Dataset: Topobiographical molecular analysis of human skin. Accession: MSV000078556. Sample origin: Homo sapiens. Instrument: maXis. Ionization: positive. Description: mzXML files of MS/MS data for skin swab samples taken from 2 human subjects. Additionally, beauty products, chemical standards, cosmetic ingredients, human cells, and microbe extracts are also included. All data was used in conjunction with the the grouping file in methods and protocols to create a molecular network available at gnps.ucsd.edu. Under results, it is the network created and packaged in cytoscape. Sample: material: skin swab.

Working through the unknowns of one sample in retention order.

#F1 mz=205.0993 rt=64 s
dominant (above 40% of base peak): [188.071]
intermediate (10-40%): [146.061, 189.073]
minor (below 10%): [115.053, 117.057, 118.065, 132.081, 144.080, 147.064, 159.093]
[M+H]+ of C11H12N2O2, probably Tryptophan, NC(Cc1c[nH]c2ccccc12)C(=O)O. Likely class: Indoles and derivatives. (p = 0.83).
Ranked candidates for C11H12N2O2 [M+H]+: Tryptophan, NC(Cc1c[nH]c2ccccc12)C(=O)O (83%); not listed (17%)
Peak formulas, by exact mass: 188.071 C11H10NO2+ (loss of NH3); 146.061 C9H8NO+ (loss of C2H5NO); 144.080 C10H10N+ (loss of CH3NO2); 132.081 C9H10N+ (piece *Cc1c[nH]c2ccccc12); 118.065 C8H8N+ (piece *c1c[nH]c2ccccc12); 115.053 C9H7+ (loss of C2H6N2O2)

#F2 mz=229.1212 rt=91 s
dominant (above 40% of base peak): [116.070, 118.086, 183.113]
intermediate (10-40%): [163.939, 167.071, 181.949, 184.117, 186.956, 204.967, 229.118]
[M+H]+ of C10H16N2O4; a weak lead is Pyroglutamylvaline, CC(C)C(NC(=O)C1CCC(=O)N1)C(=O)O or something close to it. (p = 0.58).
Ranked candidates for C10H16N2O4 [M+H]+: Pyroglutamylvaline, CC(C)C(NC(=O)C1CCC(=O)N1)C(=O)O (45%); not listed (55%)
Peak formulas, by exact mass: 229.118 C10H17N2O4+ precursor; 183.113 C9H15N2O2+ (loss of CH2O2); 167.071 C9H11O3+ (loss of CH6N2O); 118.086 C5H12NO2+ (loss of C5H5NO2); 116.070 C5H10NO2+ (loss of C5H7NO2)

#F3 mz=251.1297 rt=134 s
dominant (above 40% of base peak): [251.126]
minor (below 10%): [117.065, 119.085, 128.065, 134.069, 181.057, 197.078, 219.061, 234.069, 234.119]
Tentative composition C14H19O4+. Possibly formed in the source.

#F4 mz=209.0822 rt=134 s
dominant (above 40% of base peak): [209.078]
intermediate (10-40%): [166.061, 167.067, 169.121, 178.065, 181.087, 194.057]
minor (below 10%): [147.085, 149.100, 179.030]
Tentative composition C11H13O4+. This scan alone may not settle the call.

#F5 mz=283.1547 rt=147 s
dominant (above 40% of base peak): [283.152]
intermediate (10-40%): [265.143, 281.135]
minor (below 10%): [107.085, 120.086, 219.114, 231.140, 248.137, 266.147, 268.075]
Tentative composition C15H23O5+. This scan alone may not settle the call.

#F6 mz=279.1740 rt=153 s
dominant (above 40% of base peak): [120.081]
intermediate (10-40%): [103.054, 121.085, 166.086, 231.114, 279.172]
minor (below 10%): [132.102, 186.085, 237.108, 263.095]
Tentative composition C15H23N2O3+. Likely class: Carboxylic acids and derivatives. (p = 0.54).
Peak formulas, by exact mass: 279.172 C15H23N2O3+ precursor; 231.114 C13H15N2O2+ (loss of C2H8O); 166.086 C9H12NO2+ (loss of C6H11NO); 132.102 C6H14NO2+ (loss of C9H9NO); 120.081 C8H10N+ (loss of C7H13NO3); 103.054 C8H7+ (loss of C7H16N2O3)

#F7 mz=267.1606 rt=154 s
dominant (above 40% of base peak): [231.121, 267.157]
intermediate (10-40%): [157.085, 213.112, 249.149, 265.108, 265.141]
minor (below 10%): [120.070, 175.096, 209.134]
Tentative composition C15H23O4+. This scan alone may not settle the call.

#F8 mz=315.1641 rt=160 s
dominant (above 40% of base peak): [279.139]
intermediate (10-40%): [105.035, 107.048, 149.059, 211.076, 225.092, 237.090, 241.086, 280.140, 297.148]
Reads as metal adduct ion. (p = 0.55)

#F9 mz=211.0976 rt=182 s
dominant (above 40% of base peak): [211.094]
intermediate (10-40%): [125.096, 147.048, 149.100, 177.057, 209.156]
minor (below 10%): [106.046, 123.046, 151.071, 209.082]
Tentative composition C11H15O4+.

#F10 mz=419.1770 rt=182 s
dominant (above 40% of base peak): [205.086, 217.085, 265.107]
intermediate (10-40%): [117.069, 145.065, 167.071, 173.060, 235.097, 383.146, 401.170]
Reads as metal adduct ion. (p = 0.55)

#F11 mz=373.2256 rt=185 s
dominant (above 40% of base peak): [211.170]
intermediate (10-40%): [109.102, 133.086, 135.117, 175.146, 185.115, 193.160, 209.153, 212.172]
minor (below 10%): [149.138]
Ion C19H33O7+, likely [M+H]+ of C19H32O7; structure open. (p = 0.77).
Peak formulas, by exact mass: 211.170 C13H23O2+ (loss of C6H10O5); 209.153 C13H21O2+ (loss of C6H12O5); 185.115 C10H17O3+ (loss of C9H16O4); 175.146 C13H19+ (loss of C6H14O7); 135.117 C10H15+; 133.086 C6H13O3+; 109.102 C8H13+

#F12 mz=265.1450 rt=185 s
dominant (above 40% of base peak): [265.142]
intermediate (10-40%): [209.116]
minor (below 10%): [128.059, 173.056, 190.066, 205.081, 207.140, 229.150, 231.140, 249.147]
Tentative composition C15H21O4+.

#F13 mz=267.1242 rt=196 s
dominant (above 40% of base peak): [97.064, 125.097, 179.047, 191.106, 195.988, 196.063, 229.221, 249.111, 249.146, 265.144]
Tentative composition C14H19O5+. This scan alone may not settle the call.

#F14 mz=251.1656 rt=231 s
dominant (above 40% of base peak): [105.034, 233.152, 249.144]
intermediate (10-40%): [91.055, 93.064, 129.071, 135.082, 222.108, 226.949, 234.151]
Tentative composition C15H23O3+. This scan alone may not settle the call.

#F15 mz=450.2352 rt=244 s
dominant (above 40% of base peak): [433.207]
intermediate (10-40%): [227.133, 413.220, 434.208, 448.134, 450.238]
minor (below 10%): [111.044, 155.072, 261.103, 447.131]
Ion C20H36NO10+, likely [M+NH4]+ of C20H32O10; structure open. This scan alone may not settle the call. (p = 0.77).
Ranked candidates for C20H32O10 [M+NH4]+: 1,4,7,14,17,20-hexaoxacyclohexacosane-8,13,21,26-tetrone, O=C1CCCCC(=O)OCCOCCOC(=O)CCCCC(=O)OCCOCCO1 (38%); C1COC2COC3C(COC23)OCCOCCOC2COC3C(COC23)OCCO1 (6%); not listed (56%)
Peak formulas, by exact mass: 433.207 C20H33O10+ (loss of NH3); 111.044 C6H7O2+
